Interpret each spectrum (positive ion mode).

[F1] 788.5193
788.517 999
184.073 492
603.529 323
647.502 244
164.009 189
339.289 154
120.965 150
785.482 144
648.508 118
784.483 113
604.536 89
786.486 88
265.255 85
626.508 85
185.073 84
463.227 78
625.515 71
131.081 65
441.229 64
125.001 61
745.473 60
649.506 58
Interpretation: Best ion formula, uncertain: C43H76NNaO8P+. Class: Glycerophospholipids. Observed at 800 s.
Peak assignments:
164.009: C2H8NNaO4P+
745.473: C41H71NaO8P+ (C2H5N lost)
788.517: precursor

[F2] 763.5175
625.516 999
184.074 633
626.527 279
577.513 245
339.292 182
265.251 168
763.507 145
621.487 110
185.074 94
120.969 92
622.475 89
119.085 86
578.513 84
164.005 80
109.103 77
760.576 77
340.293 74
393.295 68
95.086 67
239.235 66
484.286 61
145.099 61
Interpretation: Small ions: 119.085 C9H11+, 95.086 C7H11+. Formula: undetermined. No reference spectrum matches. Observed at 820 s.

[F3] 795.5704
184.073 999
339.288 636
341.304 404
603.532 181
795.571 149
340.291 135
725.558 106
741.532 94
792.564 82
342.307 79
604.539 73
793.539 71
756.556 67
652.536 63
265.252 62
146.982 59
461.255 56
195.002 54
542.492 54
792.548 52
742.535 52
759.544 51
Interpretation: Best ion formula, uncertain: C45H81NO8P+. Observed at 822 s.

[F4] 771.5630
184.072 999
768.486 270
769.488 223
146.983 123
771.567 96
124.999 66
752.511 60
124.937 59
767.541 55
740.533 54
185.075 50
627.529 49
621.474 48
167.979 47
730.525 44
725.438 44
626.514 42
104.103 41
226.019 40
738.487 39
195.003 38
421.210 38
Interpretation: Best ion formula, uncertain: C42H80N2O8P+. Another ion of the same compound would help confirm this. Observed at 838 s.

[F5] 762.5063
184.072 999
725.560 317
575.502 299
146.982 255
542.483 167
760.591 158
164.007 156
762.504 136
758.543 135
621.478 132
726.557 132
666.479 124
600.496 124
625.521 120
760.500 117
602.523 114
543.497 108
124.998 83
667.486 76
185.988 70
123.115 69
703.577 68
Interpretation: Likely the lipid PE 38:7 (C43H72NO8P, [M+H]+). Observed at 850 s.
Peak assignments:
543.497: C33H67O5+
575.502: C37H67O4+
600.496: C38H66NO4+
625.521: C41H69O4+
667.486: C42H68O4P+ (CH5NO4 lost)

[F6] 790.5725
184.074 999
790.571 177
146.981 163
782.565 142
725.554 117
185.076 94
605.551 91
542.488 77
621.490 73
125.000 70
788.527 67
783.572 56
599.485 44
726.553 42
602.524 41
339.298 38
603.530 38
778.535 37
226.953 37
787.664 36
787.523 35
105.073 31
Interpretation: Likely the lipid PC O-38:7 (C46H80NO7P, [M+H]+). Observed at 851 s.
Peak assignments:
605.551: C39H73O4+
726.553: C45H77NO4P+ (CH2O2 + H2O lost)
790.571: precursor

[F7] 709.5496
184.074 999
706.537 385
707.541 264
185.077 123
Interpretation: Best ion formula, uncertain: C37H78N2O8P+. Another ion of the same compound would help confirm this. Observed at 929 s.

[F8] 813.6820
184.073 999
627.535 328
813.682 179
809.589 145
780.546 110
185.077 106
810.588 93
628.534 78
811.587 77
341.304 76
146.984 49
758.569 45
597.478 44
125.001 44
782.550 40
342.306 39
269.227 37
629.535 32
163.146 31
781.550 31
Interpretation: Likely formula C47H93N2O6P ([M+H]+, ion C47H94N2O6P+). Class: Sphingolipids. Observed at 972 s.
Peak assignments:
341.304: C21H41O3+
597.478: C34H66N2O4P+

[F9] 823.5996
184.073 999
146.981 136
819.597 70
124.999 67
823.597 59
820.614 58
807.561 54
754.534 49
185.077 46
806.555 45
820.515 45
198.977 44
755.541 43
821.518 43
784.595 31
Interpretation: Best ion formula, uncertain: C46H84N2O8P+. Another ion of the same compound would help confirm this. Observed at 1012 s.
Peak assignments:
754.534: C42H77NO8P+ (C4H7N lost)
807.561: C45H80N2O8P+ (CH4 lost)
823.597: precursor

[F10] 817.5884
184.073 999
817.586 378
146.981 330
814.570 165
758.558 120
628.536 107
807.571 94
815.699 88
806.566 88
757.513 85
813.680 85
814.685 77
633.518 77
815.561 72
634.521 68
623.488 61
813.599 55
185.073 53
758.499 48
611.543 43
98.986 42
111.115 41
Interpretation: Best ion formula, uncertain: C46H84NNaO7P+. Class: Glycerophospholipids. The selected precursor is its M+1 isotope peak. Observed at 1020 s.

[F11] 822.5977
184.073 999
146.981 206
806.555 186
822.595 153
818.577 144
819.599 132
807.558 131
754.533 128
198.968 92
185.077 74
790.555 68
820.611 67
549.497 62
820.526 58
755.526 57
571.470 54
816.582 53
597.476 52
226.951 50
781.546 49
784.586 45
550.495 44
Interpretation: Best ion formula, uncertain: C47H85NO8P+. Observed at 1020 s.
Peak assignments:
549.497: C32H70O4P+
571.470: C37H63O4+
754.533: C42H77NO8P+ (C5H8 lost)
784.586: C44H83NO8P+ (C3H2 lost)
822.595: precursor

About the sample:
Sample origin: Homo sapiens
Mass spectrometer: maXis
Study design: Explanted lungs from three cystic fibrosis patients were sectioned and the tissue pieces extracted for untargeted LC-MS/MS metabolomics. The aim was to map the chemical environments, including drugs and microbial metabolites, within and between lungs.
Run details: material: lung tissue; extract: ethyl acetate:methanol:water 2:2:1; clinical group: cystic fibrosis
Dataset: Cystic Fibrosis Human lung tissue
